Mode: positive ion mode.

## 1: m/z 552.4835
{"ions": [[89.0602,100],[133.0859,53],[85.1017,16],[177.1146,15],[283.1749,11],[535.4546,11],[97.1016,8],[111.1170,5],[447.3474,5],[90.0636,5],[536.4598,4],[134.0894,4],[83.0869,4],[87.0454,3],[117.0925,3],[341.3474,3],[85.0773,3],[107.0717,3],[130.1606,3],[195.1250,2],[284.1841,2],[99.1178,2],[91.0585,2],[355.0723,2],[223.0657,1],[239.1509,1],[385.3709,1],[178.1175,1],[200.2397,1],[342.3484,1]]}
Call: Fragments: 283.1749 C12H27O7+, 97.1016 C7H13+, 85.1017 C6H13+. Likely CCCCCCCCCCCCCCCCCCOCCOCCOCCOCCOCCOCCO or a close isomer (C30H62O7, [M+NH4]+). Likely class: Organooxygen compounds. Eluted at 557 s.
Ranked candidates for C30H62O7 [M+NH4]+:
  CCCCCCCCCCCCCCCCCCOCCOCCOCCOCCOCCOCCO: 0.71
  other: 0.29

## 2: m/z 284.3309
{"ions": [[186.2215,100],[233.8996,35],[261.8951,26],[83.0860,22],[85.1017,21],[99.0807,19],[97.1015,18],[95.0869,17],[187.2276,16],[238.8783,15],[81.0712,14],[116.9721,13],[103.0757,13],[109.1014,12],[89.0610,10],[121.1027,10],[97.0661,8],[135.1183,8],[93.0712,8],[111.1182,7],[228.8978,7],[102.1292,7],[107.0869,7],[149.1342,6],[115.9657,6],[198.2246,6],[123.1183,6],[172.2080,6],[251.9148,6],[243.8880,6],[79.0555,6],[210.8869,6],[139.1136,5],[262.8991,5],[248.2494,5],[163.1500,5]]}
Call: Low-mass fragments fit 85.1017 C6H13+, 83.0860 C6H11+. Eluted at 542 s.

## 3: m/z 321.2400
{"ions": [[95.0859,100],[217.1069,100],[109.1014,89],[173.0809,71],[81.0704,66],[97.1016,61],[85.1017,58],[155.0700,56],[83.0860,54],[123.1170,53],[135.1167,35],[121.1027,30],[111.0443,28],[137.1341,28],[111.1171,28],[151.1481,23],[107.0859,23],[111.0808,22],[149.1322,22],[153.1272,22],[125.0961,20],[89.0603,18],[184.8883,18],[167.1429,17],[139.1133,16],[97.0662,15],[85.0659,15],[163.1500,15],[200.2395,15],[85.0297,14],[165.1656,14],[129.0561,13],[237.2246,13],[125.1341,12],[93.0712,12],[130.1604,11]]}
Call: Low-mass fragments fit 109.1014 C8H13+, 95.0859 C7H11+, 81.0704 C6H9+. Eluted at 543 s.

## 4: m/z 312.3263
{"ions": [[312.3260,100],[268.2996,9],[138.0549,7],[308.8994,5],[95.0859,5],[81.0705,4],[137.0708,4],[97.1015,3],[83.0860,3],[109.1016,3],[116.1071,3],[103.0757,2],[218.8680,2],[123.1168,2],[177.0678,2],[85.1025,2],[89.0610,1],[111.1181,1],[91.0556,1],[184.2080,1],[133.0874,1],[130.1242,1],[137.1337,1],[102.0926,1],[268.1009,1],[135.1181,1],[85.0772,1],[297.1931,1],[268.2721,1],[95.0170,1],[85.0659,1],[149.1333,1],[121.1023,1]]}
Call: Assigned ions: 268.2996 C18H38N+, 95.0859 C7H11+, 81.0705 C6H9+. Likely formula C20H41NO ([M+H]+, ion C20H42NO+). Eluted at 541 s.

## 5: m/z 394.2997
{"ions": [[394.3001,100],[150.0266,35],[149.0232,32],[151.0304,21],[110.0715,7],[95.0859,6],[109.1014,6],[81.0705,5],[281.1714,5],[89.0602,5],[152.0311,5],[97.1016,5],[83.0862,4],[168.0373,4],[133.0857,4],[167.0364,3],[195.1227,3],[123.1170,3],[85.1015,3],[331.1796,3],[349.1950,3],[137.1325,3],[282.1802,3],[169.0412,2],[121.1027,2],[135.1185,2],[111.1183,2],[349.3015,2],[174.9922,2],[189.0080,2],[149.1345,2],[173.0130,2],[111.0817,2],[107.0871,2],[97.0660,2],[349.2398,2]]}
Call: Low-mass fragments fit 110.0715 C5H8N3+, 109.1014 C8H13+, 95.0859 C7H11+. Eluted at 546 s.

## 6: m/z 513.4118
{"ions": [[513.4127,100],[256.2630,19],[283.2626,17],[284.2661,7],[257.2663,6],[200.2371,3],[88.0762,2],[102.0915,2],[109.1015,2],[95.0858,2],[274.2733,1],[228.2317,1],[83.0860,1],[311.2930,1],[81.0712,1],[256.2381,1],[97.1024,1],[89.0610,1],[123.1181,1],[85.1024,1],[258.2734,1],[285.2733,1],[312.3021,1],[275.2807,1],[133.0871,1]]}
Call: Ion formula C28H58NaO6+; adduct and structure open. Another ion of the same compound would help confirm this. Eluted at 558 s.

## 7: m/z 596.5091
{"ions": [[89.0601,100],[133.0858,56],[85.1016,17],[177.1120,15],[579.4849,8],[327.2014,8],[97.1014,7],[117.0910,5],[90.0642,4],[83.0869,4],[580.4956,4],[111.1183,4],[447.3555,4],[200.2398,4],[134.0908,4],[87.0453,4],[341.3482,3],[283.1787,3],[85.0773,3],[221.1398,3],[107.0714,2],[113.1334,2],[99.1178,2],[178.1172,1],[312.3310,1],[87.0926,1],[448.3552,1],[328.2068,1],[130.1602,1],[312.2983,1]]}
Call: Assigned ions: 579.4849 C32H67O8+, 327.2014 C14H31O8+, 85.1016 C6H13+. Tentatively CCCCCCCCCCCCCCCCCCOCCOCCOCCOCCOCCOCCOCCO or a related isomer (C32H66O8, [M+NH4]+). Likely class: Organooxygen compounds. Eluted at 554 s.
Ranked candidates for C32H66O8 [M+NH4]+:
  CCCCCCCCCCCCCCCCCCOCCOCCOCCOCCOCCOCCOCCO: 0.66
  other: 0.34

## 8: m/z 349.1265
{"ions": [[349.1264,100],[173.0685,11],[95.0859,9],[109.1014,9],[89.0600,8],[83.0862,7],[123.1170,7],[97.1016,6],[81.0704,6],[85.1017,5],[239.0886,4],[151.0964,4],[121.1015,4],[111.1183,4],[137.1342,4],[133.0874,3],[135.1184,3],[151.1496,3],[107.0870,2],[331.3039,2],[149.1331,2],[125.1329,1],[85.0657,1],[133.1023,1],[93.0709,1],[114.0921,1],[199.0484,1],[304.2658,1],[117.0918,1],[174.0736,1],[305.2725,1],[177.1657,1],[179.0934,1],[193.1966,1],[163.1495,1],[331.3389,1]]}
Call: Low-mass fragments fit 109.1014 C8H13+, 95.0859 C7H11+, 89.0600 C4H9O2+. Eluted at 543 s.

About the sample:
Acquired on: Q Exactive
Study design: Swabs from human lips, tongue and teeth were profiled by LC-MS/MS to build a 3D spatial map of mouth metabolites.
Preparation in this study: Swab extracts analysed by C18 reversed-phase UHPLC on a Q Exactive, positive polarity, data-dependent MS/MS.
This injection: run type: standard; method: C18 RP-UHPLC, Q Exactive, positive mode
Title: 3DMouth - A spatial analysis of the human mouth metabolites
